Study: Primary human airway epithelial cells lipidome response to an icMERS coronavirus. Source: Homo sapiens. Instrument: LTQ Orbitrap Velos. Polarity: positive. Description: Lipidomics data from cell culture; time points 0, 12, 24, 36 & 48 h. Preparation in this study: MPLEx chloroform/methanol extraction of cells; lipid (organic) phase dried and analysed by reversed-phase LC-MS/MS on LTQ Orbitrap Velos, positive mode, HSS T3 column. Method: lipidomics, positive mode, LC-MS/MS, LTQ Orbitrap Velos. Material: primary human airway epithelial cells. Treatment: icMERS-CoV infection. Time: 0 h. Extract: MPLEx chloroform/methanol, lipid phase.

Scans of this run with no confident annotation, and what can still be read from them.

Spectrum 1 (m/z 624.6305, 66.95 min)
95.085: 3
252.268: 4 C17H34N+
264.268: 6 C18H34N+
270.278: 8 C17H36NO+
282.279: 79 C18H36NO+
296.330: 8 C20H42N+
300.289: 98 C18H38NO2+
324.359: 4
352.393: 9 C24H50N+
356.388: 7 C23H50NO+
366.373: 4
368.388: 100 C24H50NO+
550.592: 3
588.605: 4 C40H78NO+
606.609: 14
606.680: 3
Best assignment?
Probably Cer 40:0;O2, C40H81NO3, as [M+H]+.

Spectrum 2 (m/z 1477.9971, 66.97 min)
93.070: 5 C7H9+
95.085: 16 C7H11+
97.101: 6 C7H13+
109.101: 8 C8H13+
121.101: 8 C9H13+
123.117: 4 C9H15+
135.117: 7 C10H15+
149.132: 3
176.992: 7 C3H7NaO5P+
195.002: 6 C3H9NaO6P+
256.958: 18 C3H8NaO8P2+
265.251: 5
274.969: 100 C3H10NaO9P2+
275.972: 4
575.502: 5
576.505: 4
601.515: 5
602.521: 5
603.534: 5
604.536: 4
629.547: 5
630.553: 3
What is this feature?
Tentatively the lipid CL 72:5 (C81H148O17P2, [M+Na]+). This scan alone may not settle the call.

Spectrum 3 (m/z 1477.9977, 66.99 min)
95.085: 5 C7H11+
109.101: 5 C8H13+
121.101: 3
135.116: 4
176.992: 3
256.958: 12 C3H8NaO8P2+
265.252: 5 C18H33O+
274.969: 100 C3H10NaO9P2+
575.502: 21
601.518: 28
603.534: 26
629.549: 21
What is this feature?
Tentatively the lipid CL 72:5 (C81H148O17P2, [M+Na]+).

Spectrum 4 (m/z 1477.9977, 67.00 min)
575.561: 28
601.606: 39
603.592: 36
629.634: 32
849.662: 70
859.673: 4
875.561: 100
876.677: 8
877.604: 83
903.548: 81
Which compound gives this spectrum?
Tentative composition C81H148NaO17P2+. This scan alone may not settle the call. Some main peaks are unassigned, so the spectrum may be mixed.

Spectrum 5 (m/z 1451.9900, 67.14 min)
95.085: 5 C7H11+
109.101: 4
121.101: 5 C9H13+
135.116: 4 C10H15+
176.992: 3
256.958: 11 C3H8NaO8P2+
265.252: 7 C18H33O+
274.969: 100 C3H10NaO9P2+
575.502: 46
603.534: 48
Identity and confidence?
Ion C79H146NaO17P2+, likely [M+Na]+ of C79H146O17P2; structure open. Class: Glycerophospholipids.

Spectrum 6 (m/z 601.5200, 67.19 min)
93.070: 3 C7H9+
95.086: 18 C7H11+
97.101: 7 C7H13+
107.086: 3 C8H11+
109.101: 10 C8H13+
111.117: 3 C8H15+
113.096: 3 C7H13O+
121.101: 9 C9H13+
123.117: 6 C9H15+
135.117: 8 C10H15+
137.132: 4 C10H17+
147.117: 2 C11H15+
149.132: 5 C11H17+
151.148: 2 C11H19+
161.132: 2 C12H17+
163.148: 3 C12H19+
237.221: 3 C16H29O+
245.226: 2 C18H29+
247.242: 3 C18H31+
263.237: 4 C18H31O+
265.252: 8 C18H33O+
601.519: 100 precursor
Annotation?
Ion C39H69O4+, likely [M+H-H2O]+ of C39H70O5; structure open.

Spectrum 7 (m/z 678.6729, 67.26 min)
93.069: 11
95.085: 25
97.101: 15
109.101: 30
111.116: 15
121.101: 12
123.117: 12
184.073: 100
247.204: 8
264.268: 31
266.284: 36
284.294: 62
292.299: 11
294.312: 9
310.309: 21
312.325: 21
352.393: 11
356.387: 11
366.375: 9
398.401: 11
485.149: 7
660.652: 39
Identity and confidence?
Small ions: 123.117 C9H15+, 121.101 C9H13+, 111.116 C8H15+, 109.101 C8H13+, 97.101 C7H13+, 95.085 C7H11+, 93.069 C7H9+.

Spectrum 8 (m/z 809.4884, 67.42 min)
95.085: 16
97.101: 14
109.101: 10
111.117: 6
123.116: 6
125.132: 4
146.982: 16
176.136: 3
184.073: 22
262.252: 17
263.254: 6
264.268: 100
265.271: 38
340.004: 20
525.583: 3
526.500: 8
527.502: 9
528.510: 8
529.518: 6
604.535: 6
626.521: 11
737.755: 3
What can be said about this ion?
Small ions: 123.116 C9H15+, 111.117 C8H15+, 109.101 C8H13+, 97.101 C7H13+, 95.085 C7H11+.

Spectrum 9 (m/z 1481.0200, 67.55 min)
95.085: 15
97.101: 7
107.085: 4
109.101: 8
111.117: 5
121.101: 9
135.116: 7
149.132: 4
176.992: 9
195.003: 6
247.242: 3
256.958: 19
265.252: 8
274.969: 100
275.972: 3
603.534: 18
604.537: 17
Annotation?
Small ions: 135.116 C10H15+, 121.101 C9H13+, 109.101 C8H13+, 97.101 C7H13+, 95.085 C7H11+.

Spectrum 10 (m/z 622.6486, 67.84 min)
95.085: 7 C7H11+
97.101: 3
109.101: 6 C8H13+
123.117: 3
267.268: 100 C18H35O+
295.299: 5 C20H39O+
296.331: 5 C20H42N+
300.325: 4 C19H42NO+
323.330: 90 C22H43O+
356.388: 5 C23H50NO+
450.503: 4
604.633: 7
What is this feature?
Tentative composition C41H84NO2+.

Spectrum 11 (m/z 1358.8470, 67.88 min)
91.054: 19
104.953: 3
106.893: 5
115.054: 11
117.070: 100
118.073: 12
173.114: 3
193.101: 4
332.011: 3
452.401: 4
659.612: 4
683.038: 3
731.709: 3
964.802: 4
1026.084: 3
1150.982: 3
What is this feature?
Small ions: 117.070 C9H9+, 115.054 C9H7+, 91.054 C7H7+. Possible markers: 91.054 (benzyl or tropylium).

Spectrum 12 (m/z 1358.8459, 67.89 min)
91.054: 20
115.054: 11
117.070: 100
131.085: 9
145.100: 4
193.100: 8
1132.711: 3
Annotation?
Small ions: 131.085 C10H11+, 117.070 C9H9+, 115.054 C9H7+, 91.054 C7H7+. Possible markers: 91.054 (benzyl or tropylium).

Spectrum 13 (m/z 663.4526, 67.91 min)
109.101: 3
396.420: 3
439.203: 15 C26H32O4P+
495.265: 100 C30H40O4P+
551.328: 63 C34H48O4P+
607.390: 17 C38H56O4P+
What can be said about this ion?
[M+H]+ of C42H63O4P, probably Tris(2,4-di-tert-butylphenyl)phosphate, CC(C)(C)c1ccc(OP(=O)(Oc2ccc(C(C)(C)C)cc2C(C)(C)C)Oc2ccc(C(C)(C)C)cc2C(C)(C)C)c(C(C)(C)C)c1. Class: Organic phosphoric acids and derivatives.
Possible structures for C42H63O4P [M+H]+ (probability): Tris(2,4-di-tert-butylphenyl)phosphate, CC(C)(C)c1ccc(OP(=O)(Oc2ccc(C(C)(C)C)cc2C(C)(C)C)Oc2ccc(C(C)(C)C)cc2C(C)(C)C)c(C(C)(C)C)c1 0.80; tris(3,5-ditert-butylphenyl) phosphate, CC(C)(C)c1cc(OP(=O)(Oc2cc(C(C)(C)C)cc(C(C)(C)C)c2)Oc2cc(C(C)(C)C)cc(C(C)(C)C)c2)cc(C(C)(C)C)c1 0.04; other 0.16

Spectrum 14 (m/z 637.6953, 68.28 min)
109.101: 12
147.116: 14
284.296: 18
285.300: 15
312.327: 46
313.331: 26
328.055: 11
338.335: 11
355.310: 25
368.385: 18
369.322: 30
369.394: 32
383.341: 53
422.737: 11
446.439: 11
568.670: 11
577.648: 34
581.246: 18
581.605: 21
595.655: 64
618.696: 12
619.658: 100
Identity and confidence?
Small ions: 147.116 C11H15+, 109.101 C8H13+.

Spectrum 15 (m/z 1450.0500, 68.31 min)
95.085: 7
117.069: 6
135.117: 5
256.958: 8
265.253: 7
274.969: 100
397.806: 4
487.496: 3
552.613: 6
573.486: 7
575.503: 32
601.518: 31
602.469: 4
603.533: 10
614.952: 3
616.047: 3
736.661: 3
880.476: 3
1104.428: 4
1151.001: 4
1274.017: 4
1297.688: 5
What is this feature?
Small ions: 117.069 C9H9+, 95.085 C7H11+.

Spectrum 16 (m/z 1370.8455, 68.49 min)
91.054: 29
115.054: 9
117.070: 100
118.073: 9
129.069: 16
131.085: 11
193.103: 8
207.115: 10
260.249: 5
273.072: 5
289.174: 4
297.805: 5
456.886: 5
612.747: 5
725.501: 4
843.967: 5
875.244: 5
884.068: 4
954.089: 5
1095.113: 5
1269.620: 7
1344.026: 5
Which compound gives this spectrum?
Small ions: 131.085 C10H11+, 129.069 C10H9+, 117.070 C9H9+, 115.054 C9H7+, 91.054 C7H7+. Possible markers: 91.054 (benzyl or tropylium).

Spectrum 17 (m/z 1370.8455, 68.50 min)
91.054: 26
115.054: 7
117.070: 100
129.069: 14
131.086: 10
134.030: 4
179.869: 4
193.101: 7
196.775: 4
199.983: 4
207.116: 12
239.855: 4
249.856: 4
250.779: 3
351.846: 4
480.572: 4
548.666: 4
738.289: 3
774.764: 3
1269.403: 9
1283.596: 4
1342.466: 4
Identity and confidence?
Small ions: 131.086 C10H11+, 129.069 C10H9+, 117.070 C9H9+, 115.054 C9H7+, 91.054 C7H7+. Possible markers: 91.054 (benzyl or tropylium).

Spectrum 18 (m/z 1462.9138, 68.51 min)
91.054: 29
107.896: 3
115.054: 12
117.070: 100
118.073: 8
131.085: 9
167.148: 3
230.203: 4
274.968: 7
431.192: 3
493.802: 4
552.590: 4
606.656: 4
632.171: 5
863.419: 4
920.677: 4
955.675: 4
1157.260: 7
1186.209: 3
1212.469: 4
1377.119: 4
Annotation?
Small ions: 131.085 C10H11+, 117.070 C9H9+, 115.054 C9H7+, 91.054 C7H7+. Possible markers: 91.054 (benzyl or tropylium).

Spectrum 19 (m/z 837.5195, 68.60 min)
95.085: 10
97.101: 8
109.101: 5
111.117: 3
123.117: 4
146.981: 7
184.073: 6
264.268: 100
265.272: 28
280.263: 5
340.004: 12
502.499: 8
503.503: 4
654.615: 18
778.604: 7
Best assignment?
Small ions: 109.101 C8H13+, 97.101 C7H13+, 95.085 C7H11+.

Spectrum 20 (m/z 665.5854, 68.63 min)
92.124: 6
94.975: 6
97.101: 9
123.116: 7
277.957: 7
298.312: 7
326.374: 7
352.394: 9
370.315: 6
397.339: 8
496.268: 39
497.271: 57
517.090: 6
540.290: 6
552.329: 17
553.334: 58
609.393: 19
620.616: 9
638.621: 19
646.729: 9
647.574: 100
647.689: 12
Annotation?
Tentative composition C45H77O3+.

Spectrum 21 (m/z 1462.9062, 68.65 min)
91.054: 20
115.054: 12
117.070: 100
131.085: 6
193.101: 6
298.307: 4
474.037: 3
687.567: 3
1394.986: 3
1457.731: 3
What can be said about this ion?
Small ions: 131.085 C10H11+, 117.070 C9H9+, 115.054 C9H7+, 91.054 C7H7+. Possible markers: 91.054 (benzyl or tropylium).

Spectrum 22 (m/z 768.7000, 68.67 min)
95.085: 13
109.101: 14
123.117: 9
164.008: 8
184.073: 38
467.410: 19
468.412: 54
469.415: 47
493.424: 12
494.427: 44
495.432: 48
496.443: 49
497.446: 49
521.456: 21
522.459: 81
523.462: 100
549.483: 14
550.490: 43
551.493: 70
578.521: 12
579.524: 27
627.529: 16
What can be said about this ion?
Small ions: 123.117 C9H15+, 109.101 C8H13+, 95.085 C7H11+.
